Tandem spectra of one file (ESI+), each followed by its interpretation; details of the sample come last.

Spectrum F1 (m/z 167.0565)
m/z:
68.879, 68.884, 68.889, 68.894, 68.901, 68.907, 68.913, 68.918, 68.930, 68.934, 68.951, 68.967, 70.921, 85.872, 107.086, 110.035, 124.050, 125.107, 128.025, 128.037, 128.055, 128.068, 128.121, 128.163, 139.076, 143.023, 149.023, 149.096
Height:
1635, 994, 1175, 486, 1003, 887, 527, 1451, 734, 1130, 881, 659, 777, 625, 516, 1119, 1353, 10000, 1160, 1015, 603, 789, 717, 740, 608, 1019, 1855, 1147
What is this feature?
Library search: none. No formula scored well. Losses from the precursor: HNCO to 124.050. It comes off at 3.3 min.

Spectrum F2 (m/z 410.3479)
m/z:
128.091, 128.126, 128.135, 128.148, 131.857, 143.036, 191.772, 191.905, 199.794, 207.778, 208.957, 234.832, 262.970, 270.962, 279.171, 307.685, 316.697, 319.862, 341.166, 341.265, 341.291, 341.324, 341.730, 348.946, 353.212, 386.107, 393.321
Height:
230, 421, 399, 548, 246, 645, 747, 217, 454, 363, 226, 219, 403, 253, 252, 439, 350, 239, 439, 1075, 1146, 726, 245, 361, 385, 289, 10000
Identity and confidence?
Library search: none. No formula scored well. Losses from the precursor: NH3 to 393.321. It comes off at 11.3 min.

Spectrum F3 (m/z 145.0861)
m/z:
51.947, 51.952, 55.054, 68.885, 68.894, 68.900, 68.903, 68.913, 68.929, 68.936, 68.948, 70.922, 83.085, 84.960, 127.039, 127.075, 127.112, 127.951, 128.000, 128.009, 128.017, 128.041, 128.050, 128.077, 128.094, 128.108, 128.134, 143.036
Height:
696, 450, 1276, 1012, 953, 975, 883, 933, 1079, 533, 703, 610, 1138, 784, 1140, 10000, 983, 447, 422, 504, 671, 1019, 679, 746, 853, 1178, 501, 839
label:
-, -, C4H7+ (C3H6O3 lost), -, -, -, -, -, -, -, -, -, C6H11+ (CH2O3 lost), -, -, C7H11O2+ (H2O lost), -, -, -, -, -, -, -, -, -, -, -, -
Annotation?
Ion formula probably C7H13O3+. It comes off at 3.2 min.

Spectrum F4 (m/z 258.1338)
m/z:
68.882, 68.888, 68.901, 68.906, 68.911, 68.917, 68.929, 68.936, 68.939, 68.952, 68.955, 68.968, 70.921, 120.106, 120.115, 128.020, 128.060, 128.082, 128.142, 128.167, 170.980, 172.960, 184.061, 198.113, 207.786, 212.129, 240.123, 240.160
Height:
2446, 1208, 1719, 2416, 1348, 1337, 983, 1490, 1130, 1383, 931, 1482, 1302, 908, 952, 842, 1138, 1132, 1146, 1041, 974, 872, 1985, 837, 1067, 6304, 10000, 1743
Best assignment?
Ion formula probably C12H20NO5+. Some main peaks are unassigned, so the spectrum may be mixed. It comes off at 6.1 min.

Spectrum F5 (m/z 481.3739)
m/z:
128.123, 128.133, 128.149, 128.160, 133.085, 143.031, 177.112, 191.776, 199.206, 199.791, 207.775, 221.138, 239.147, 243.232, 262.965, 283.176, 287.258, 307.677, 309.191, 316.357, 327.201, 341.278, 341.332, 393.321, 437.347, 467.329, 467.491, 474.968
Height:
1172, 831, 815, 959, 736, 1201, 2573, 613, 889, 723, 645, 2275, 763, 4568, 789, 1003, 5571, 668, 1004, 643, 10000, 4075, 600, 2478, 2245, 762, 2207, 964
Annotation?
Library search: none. Ranked ion formulas (unconfirmed): C25H53O8+ (53% of fragment height); C26H49N4O4+ (57% of fragment height). It comes off at 11.2 min.

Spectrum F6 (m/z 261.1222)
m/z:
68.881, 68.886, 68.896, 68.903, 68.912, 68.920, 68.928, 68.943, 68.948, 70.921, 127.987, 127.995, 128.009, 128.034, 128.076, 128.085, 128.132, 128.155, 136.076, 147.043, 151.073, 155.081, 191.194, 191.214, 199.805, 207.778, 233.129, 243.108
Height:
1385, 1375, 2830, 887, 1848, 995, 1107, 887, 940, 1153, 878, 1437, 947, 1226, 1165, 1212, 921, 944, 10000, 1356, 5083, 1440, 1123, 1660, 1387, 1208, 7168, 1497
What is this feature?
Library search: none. No formula scored well. It comes off at 4.4 min.

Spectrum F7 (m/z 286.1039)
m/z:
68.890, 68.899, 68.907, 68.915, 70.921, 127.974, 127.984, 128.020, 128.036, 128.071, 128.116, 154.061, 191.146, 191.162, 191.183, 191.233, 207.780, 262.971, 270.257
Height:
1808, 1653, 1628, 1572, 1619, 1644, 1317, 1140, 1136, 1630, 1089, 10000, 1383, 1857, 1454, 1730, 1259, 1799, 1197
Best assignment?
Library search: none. No formula scored well. Losses from the precursor: C5H8O4 to 154.061. It comes off at 2.1 min.

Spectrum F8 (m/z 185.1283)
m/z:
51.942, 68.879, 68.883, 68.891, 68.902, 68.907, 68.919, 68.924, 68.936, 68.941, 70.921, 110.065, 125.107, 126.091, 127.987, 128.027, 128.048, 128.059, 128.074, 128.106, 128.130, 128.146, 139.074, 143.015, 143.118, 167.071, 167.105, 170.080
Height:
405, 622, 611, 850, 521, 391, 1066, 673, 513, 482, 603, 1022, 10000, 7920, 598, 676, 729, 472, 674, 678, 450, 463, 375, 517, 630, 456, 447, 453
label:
-, -, -, -, -, -, -, -, -, -, -, -, C7H13N2+ (C2H4O2 lost), C7H12NO+ (C2H5NO lost), -, -, -, -, -, C7H14NO+ (C2H3NO lost), -, -, -, -, C7H15N2O+ (C2H2O lost), -, -, -
Annotation?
Ion formula probably C9H17N2O2+. The call may need more than this one scan. It comes off at 3.4 min.
Candidates for C9H16N2O2 [M+H]+, with the chance of each: N-[3-(2-oxopyrrolidin-1-yl)propyl]acetamide, CC(=O)NCCCN1CCCC1=O: 0.33; not listed: 0.67

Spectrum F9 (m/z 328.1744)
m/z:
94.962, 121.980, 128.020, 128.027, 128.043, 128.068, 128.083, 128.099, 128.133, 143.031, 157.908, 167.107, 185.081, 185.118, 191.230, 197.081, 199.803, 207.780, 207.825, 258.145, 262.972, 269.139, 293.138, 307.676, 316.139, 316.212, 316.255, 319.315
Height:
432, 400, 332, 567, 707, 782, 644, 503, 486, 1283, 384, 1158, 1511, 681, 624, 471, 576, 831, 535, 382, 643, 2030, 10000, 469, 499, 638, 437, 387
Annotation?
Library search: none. Ranked ion formulas (unconfirmed): C16H26NO6+ (35% of fragment height). It comes off at 6.7 min.

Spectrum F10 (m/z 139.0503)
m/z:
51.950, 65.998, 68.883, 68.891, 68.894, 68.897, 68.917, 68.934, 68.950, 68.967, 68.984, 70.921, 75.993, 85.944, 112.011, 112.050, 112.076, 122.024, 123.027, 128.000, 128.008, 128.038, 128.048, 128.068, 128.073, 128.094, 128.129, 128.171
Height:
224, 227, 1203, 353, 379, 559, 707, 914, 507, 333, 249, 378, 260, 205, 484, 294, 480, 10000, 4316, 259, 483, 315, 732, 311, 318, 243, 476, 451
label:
-, -, -, -, -, -, -, -, -, -, -, -, -, -, -, -, -, C6H4NO2+ (NH3 lost), -, -, -, -, -, -, -, -, -, -
Best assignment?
Likely formula C6H6N2O2 ([M+H]+, ion C6H7N2O2+). It comes off at 1.5 min.
Candidates for C6H6N2O2 [M+H]+, with the chance of each: 6-aminonicotinic acid, Nc1ccc(C(=O)O)cn1: 0.25; not listed: 0.75

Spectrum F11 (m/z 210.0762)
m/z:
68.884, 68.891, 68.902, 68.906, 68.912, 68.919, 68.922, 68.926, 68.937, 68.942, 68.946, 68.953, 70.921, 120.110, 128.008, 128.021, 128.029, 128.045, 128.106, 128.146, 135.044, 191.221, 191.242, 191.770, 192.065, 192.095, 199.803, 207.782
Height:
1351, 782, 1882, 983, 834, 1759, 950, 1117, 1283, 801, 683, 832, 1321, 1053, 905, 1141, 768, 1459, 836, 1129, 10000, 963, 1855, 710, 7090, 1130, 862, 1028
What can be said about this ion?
Likely formula C10H11NO4 ([M+H]+, ion C10H12NO4+). Some main peaks are unassigned, so the spectrum may be mixed. It comes off at 5.6 min.

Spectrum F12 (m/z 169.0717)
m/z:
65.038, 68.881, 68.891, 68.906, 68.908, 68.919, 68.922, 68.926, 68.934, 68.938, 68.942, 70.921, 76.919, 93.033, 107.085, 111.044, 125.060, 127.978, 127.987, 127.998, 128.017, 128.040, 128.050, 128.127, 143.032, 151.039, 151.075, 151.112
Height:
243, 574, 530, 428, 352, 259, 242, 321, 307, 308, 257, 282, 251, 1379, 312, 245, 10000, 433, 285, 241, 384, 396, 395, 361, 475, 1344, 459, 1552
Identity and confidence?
Ion formula probably C6H9N4O2+. May be an in-source fragment. It comes off at 2.5 min.

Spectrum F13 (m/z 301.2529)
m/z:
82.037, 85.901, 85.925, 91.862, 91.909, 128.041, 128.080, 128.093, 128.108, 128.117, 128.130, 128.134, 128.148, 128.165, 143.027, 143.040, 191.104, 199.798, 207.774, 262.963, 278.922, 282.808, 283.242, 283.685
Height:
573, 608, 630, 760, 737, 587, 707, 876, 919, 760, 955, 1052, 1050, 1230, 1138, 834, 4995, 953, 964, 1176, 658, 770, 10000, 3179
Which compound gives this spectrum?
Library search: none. No formula scored well. Losses from the precursor: H2O to 283.242. It comes off at 9.3 min.

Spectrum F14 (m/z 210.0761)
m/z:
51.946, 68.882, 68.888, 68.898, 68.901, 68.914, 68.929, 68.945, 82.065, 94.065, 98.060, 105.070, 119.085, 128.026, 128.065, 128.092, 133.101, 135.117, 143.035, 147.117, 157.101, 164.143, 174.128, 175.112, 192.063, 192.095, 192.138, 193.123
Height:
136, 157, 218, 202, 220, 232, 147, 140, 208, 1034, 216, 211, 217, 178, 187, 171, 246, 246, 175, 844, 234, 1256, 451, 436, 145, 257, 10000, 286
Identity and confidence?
Ion formula probably C10H12NO4+. Some main peaks are unassigned, so the spectrum may be mixed. It comes off at 4.8 min.

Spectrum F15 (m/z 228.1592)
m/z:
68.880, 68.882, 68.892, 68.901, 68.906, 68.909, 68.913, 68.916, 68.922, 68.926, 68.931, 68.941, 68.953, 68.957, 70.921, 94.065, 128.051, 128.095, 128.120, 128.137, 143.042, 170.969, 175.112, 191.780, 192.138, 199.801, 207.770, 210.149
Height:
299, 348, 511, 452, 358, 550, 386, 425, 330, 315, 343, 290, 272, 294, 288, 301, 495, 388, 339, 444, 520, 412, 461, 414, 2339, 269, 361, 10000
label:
-, -, -, -, -, -, -, -, -, -, -, -, -, -, -, -, -, -, -, -, -, -, C12H15O+ (2 H2O + NH3 lost), -, C12H18NO+ (2 H2O lost), -, -, C12H20NO2+ (H2O lost)
Which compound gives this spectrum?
Likely formula C12H21NO3 ([M+H]+, ion C12H22NO3+). It comes off at 4.8 min.

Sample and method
Acquired on: LTQ Orbitrap
Run type: pooled QC
Method: positive ionization, DDA, LTQ Orbitrap
Dataset: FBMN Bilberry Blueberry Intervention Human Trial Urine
